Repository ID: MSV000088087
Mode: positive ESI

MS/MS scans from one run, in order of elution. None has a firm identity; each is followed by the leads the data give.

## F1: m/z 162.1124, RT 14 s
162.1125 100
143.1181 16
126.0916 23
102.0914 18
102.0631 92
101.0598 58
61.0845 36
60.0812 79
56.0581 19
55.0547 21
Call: Composition C7H16NO3+; not identified further.
Annotated peaks: 55.0547 C4H7+ (loss of C3H9NO3); 60.0812 C3H10N+ (loss of C4H6O3); 101.0598 C5H9O2+ (loss of C2H7NO); 102.0914 C5H12NO+ (loss of C2H4O2); 126.0916 C7H12NO+ (loss of 2 H2O); 162.1125 precursor

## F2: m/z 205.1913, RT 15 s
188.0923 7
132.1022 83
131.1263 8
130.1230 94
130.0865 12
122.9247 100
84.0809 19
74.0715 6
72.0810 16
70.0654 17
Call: Best ion formula, uncertain: C10H25N2O2+. This spectrum alone may not be enough to confirm it.
Annotated peaks: 70.0654 C4H8N+ (loss of C6H17NO2); 72.0810 C4H10N+ (loss of C6H15NO2); 84.0809 C5H10N+ (loss of C5H15NO2); 130.1230 C7H16NO+ (loss of C3H9NO); 132.1022 C6H14NO2+ (loss of C4H11N)
Possible structures for C10H24N2O2 [M+H]+ (probability): 0.47 3-[4-(3-hydroxypropylamino)butylamino]propan-1-ol, OCCCNCCCCNCCCO; 0.53 not listed

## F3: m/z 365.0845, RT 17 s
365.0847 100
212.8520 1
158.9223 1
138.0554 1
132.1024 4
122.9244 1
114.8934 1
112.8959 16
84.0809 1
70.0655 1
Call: Composition C12H22KO10+; not identified further. Another ion of the same compound would help confirm this.

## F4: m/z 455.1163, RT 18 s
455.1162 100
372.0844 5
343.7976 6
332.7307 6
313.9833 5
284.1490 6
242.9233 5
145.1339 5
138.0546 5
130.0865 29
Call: Composition C15H28KO13+; not identified further. Another ion of the same compound would help confirm this.

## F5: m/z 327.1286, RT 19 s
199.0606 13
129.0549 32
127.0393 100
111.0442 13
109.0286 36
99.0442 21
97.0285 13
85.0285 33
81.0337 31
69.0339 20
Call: Composition C12H23O10+; not identified further. Likely class: Fatty Acyls.
Annotated peaks: 69.0339 C4H5O+; 81.0337 C5H5O+; 85.0285 C4H5O2+; 97.0285 C5H5O2+; 99.0442 C5H7O2+; 109.0286 C6H5O2+; 111.0442 C6H7O2+; 127.0393 C6H7O3+; 129.0549 C6H9O3+ (loss of C6H14O7); 199.0606 C9H11O5+ (loss of C3H12O5)
Possible structures for C12H24O11 [M+H-H2O]+ (probability): 0.28 maltitol, OCC(O)C(O)C(OC1OC(CO)C(O)C(O)C1O)C(O)CO; 0.03 alpha-Galf-(1->2)-Gal-OH, OCC(O)C(O)C(O)C(CO)OC1OC(C(O)CO)C(O)C1O; 0.69 not listed

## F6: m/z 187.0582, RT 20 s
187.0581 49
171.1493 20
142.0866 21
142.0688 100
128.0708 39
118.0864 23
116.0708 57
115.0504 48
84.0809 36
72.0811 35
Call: Small ions: 115.0504 C4H7N2O2+.

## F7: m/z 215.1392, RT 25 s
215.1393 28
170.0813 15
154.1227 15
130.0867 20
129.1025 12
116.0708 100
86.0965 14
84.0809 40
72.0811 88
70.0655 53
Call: C10H19N2O3+; most likely C10H18N2O3 as [M+H]+. No structure assigned. A better scan would help confirm this.
Annotated peaks: 70.0655 C4H8N+ (loss of C6H11NO3); 72.0811 C4H10N+ (loss of C6H9NO3); 84.0809 C5H10N+ (loss of C5H9NO3); 86.0965 C5H12N+ (loss of C5H7NO3); 116.0708 C5H10NO2+ (loss of C5H9NO); 129.1025 C6H13N2O+ (loss of C4H6O2); 130.0867 C6H12NO2+ (loss of C4H7NO); 154.1227 C9H16NO+ (loss of CH3NO2); 170.0813 C8H12NO3+ (loss of C2H7N); 215.1393 precursor

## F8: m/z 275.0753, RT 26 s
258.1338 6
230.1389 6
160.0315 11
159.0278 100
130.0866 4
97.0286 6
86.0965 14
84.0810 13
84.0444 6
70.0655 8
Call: Tentatively Deoxyinosine, O=c1[nH]cnc2c1ncn2C1CC(O)C(CO)O1 (C10H12N4O4, [M+Na]+).
Annotated peaks: 70.0655 C4H8N+; 84.0444 C4H6NO+ (loss of C6H6N3NaO3); 84.0810 C5H10N+ (loss of C5H2N3NaO4); 97.0286 C5H5O2+ (loss of C5H7N4NaO2); 159.0278 C5H4N4NaO+ (loss of C5H8O3)
Possible structures for C10H12N4O4 [M+Na]+ (probability): 0.56 Deoxyinosine, O=c1[nH]cnc2c1ncn2C1CC(O)C(CO)O1; 0.44 not listed

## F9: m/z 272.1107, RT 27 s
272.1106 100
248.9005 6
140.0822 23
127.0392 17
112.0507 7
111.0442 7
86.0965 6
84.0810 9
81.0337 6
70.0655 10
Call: Best ion formula, uncertain: C10H19NNaO6+. Another ion of the same compound would help confirm this.
Annotated peaks: 70.0655 C4H8N+; 81.0337 C5H5O+ (loss of C5H14NNaO5); 84.0810 C5H10N+ (loss of C5H9NaO6); 86.0965 C5H12N+ (loss of C5H7NaO6); 111.0442 C6H7O2+ (loss of C4H12NNaO4); 127.0392 C6H7O3+ (loss of C4H12NNaO3); 272.1106 precursor

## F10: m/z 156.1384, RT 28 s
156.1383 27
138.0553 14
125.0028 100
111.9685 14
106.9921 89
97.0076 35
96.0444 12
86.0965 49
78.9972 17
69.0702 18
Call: Composition C9H18NO+; not identified further. Another ion of the same compound would help confirm this. Some main peaks are unassigned, so the spectrum may be mixed.

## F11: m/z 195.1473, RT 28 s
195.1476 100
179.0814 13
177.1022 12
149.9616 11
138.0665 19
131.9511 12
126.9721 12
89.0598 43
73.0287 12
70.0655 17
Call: Composition C9H20N2NaO+; not identified further. Another ion of the same compound would help confirm this.

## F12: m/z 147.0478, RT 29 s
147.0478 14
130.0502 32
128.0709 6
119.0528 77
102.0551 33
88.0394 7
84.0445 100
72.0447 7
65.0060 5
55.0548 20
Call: Mass differences fit CO to 119.0528. Small ions: 84.0445 C4H6NO+, 72.0447 C3H6NO+, 55.0548 C4H7+. Possible markers: 84.0445 (glutamate or glutamine fragment).

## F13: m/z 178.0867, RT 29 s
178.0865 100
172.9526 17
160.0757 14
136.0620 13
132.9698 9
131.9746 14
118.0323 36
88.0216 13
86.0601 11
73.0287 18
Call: Best ion formula, uncertain: C10H12NO2+.

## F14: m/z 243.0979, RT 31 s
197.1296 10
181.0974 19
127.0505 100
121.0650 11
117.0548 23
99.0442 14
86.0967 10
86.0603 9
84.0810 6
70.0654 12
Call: [M+H]+ of C10H14N2O5, probably Thymidine, Cc1cn(C2CC(O)C(CO)O2)c(=O)[nH]c1=O. Likely class: Pyrimidine nucleosides.
Annotated peaks: 70.0654 C4H8N+ (loss of C6H7NO5); 84.0810 C5H10N+ (loss of C5H5NO5); 86.0603 C4H8NO+ (loss of C6H7NO4); 86.0967 C5H12N+ (loss of C5H3NO5); 99.0442 C5H7O2+ (loss of C5H8N2O3); 117.0548 C5H9O3+ (loss of C5H6N2O2); 121.0650 C8H9O+ (loss of C2H6N2O4); 127.0505 C5H7N2O2+ (loss of C5H8O3); 181.0974 C9H13N2O2+ (loss of CH2O3)
Possible structures for C10H14N2O5 [M+H]+ (probability): 0.75 Thymidine, Cc1cn(C2CC(O)C(CO)O2)c(=O)[nH]c1=O; 0.04 CC=C1C(=O)NC(=O)N1C1CC(O)C(CO)O1; 0.21 not listed

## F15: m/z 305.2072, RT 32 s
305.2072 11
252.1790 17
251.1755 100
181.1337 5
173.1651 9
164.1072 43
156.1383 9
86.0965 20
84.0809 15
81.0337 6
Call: Formula candidates: C14H29N2O5+, score 0.66. The first would be C14H28N2O5 as [M+H]+. If C14H29N2O5+: main product ions: 251.1755 C14H23N2O2+, 173.1651 C9H21N2O+, 164.1072 C10H14NO+, 156.1383 C9H18NO+, 86.0965 C5H12N+, 84.0809 C5H10N+, 81.0337 C5H5O+. Mass differences fit 3 H2O to 251.1755.

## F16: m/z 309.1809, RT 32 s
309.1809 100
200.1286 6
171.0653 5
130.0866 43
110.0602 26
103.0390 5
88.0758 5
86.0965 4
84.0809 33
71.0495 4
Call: Best ion formula, uncertain: C16H25N2O4+.
Annotated peaks: 71.0495 C4H7O+; 84.0809 C5H10N+; 86.0965 C5H12N+; 88.0758 C4H10NO+; 103.0390 C4H7O3+; 110.0602 C6H8NO+ (loss of C10H17NO3); 130.0866 C6H12NO2+ (loss of C10H13NO2); 171.0653 C8H11O4+ (loss of C8H14N2); 200.1286 C10H18NO3+ (loss of C6H7NO); 309.1809 precursor

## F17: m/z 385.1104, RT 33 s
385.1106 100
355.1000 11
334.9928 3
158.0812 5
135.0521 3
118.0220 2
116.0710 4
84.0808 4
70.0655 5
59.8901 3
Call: Mass differences fit CH2O to 355.1000. Small ions: 158.0812 C7H12NO3+, 116.0710 C5H10NO2+, 84.0808 C5H10N+, 70.0655 C4H8N+. Possible markers: 84.0808 (lysine or pipecolate immonium), 70.0655 (proline immonium).

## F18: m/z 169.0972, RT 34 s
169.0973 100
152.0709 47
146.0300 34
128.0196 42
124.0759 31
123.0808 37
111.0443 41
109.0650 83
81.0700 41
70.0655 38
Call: C8H13N2O2+; most likely C8H12N2O2 as [M+H]+. No structure assigned.
Annotated peaks: 70.0655 C4H8N+ (loss of C4H5NO2); 81.0700 C6H9+ (loss of C2H4N2O2); 109.0650 C7H9O+ (loss of CH4N2O); 111.0443 C6H7O2+ (loss of C2H6N2); 124.0759 C7H10NO+ (loss of CH3NO); 152.0709 C8H10NO2+ (loss of NH3); 169.0973 precursor

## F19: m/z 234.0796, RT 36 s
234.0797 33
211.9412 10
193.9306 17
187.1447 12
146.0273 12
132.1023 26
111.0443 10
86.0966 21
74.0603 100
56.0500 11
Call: Best ion formula, uncertain: C9H16NO4S+. This spectrum alone may not be enough to confirm it.
Annotated peaks: 56.0500 C3H6N+ (loss of C6H10O4S); 74.0603 C3H8NO+ (loss of C6H8O3S); 86.0966 C5H12N+ (loss of C4H4O4S); 111.0443 C6H7O2+ (loss of C3H9NO2S); 132.1023 C6H14NO2+ (loss of C3H2O2S); 146.0273 C5H8NO2S+ (loss of C4H8O2); 234.0797 precursor
Possible structures for C9H15NO4S [M+H]+ (probability): 0.12 CC(C)CC1(C(=O)O)NC(C(=O)O)CS1 (in silico); 0.88 not listed

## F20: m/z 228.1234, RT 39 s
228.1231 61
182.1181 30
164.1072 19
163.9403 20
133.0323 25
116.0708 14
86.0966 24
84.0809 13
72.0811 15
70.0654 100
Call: C11H18NO4+; most likely C11H17NO4 as [M+H]+. No structure assigned.
Annotated peaks: 70.0654 C4H8N+ (loss of C7H10O4); 72.0811 C4H10N+ (loss of C7H8O4); 84.0809 C5H10N+ (loss of C6H8O4); 86.0966 C5H12N+ (loss of C6H6O4); 116.0708 C5H10NO2+ (loss of C6H8O2); 164.1072 C10H14NO+ (loss of CH2O2 + H2O); 182.1181 C10H16NO2+ (loss of CH2O2); 228.1231 precursor

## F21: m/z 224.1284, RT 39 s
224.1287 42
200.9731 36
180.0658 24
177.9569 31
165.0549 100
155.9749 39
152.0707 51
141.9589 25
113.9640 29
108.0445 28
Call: Best ion formula, uncertain: C12H18NO3+.
Annotated peaks: 108.0445 C6H6NO+ (loss of C6H12O2); 152.0707 C8H10NO2+ (loss of C4H8O); 165.0549 C9H9O3+ (loss of C3H9N); 180.0658 C9H10NO3+ (loss of C3H8); 224.1287 precursor

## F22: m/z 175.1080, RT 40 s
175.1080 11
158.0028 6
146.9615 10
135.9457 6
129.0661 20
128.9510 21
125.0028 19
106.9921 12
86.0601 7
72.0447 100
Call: Best ion formula, uncertain: C7H15N2O3+. Another ion of the same compound would help confirm this.
Annotated peaks: 72.0447 C3H6NO+ (loss of C4H9NO2); 86.0601 C4H8NO+ (loss of C3H7NO2); 129.0661 C5H9N2O2+ (loss of C2H6O); 175.1080 precursor

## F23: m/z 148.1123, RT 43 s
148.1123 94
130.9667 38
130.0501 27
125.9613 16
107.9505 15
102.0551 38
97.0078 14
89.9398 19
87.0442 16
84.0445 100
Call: Best ion formula, uncertain: C10H14N+. Possibly formed in the source. Some main peaks are unassigned, so the spectrum may be mixed.

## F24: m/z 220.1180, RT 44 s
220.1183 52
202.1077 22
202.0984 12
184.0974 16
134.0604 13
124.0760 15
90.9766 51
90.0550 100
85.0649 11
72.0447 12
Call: [M+H]+ of C9H17NO5, probably pantothenic acid, CC(C)(CO)C(O)C(=O)NCCC(=O)O.
Annotated peaks: 72.0447 C3H6NO+ (loss of C6H12O4); 85.0649 C5H9O+ (loss of C4H9NO4); 90.0550 C3H8NO2+ (loss of C6H10O3); 124.0760 C7H10NO+ (loss of C2H8O4); 134.0604 C8H8NO+ (loss of CH10O4); 184.0974 C9H14NO3+ (loss of 2 H2O); 202.1077 C9H16NO4+ (loss of H2O); 220.1183 precursor
Possible structures for C9H17NO5 [M+H]+ (probability): 0.83 pantothenic acid, CC(C)(CO)C(O)C(=O)NCCC(=O)O; 0.17 not listed

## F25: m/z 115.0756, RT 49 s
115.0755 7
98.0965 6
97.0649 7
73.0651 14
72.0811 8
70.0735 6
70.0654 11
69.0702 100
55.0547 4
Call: Mass differences fit C2H2O to 73.0651, CH2O2 to 69.0702. Small ions: 97.0649 C6H9O+, 73.0651 C4H9O+, 70.0654 C4H8N+, 69.0702 C5H9+.

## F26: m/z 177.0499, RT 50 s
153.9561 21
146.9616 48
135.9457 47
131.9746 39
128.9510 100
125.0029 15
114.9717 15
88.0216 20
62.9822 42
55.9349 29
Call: Unknown.

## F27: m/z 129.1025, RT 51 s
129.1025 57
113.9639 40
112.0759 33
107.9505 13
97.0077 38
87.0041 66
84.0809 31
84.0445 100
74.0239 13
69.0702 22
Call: C6H13N2O+; most likely C6H12N2O as [M+H]+. No structure assigned.
Annotated peaks: 69.0702 C5H9+ (loss of CH4N2O); 84.0445 C4H6NO+ (loss of C2H7N); 84.0809 C5H10N+ (loss of CH3NO); 112.0759 C6H10NO+ (loss of NH3); 129.1025 precursor

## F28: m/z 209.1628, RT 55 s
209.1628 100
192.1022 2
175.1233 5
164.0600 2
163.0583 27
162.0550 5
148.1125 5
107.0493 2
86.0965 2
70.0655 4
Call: Composition C10H22N2NaO+; not identified further. Another ion of the same compound would help confirm this.

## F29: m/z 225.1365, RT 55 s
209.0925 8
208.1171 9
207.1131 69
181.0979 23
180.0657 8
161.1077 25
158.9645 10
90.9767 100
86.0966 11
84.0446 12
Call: Composition C10H22KN2O+; not identified further. Another ion of the same compound would help confirm this. Some main peaks are unassigned, so the spectrum may be mixed.

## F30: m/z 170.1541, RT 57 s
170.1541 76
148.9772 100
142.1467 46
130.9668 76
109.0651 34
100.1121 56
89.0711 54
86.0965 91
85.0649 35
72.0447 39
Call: C10H20NO+; most likely C10H19NO as [M+H]+. No structure assigned.
